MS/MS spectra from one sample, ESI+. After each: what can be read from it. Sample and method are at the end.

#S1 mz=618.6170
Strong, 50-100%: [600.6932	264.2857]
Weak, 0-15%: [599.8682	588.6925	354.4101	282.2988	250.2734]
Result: Reads as inorganic or metal-containing ion. (p = 0.80). Retention time: 24.0 min.

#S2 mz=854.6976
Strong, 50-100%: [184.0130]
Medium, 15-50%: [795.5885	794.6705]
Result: Best ion formula, uncertain: C50H97NO7P+. (p = 0.59). Retention time: 24.1 min.

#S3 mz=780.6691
Strong, 50-100%: [600.5842 [C41H76O2+•]	264.2679 [C18H34N+]]
Medium, 15-50%: [618.6107 [C45H78+•]	602.5851 [C40H76NO2+]]
Weak, 0-15%: [588.5774]
Result: Probably HexCer 41:1;O2, C47H91NO8, as [M+H-H2O]+. (p = 0.80). Retention time: 23.9 min.

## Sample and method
Organism: Homo sapiens
MS platform: LTQ Velos ETD
Method: LC-MS/MS lipidomics, positive mode
Material: blood plasma
Clinical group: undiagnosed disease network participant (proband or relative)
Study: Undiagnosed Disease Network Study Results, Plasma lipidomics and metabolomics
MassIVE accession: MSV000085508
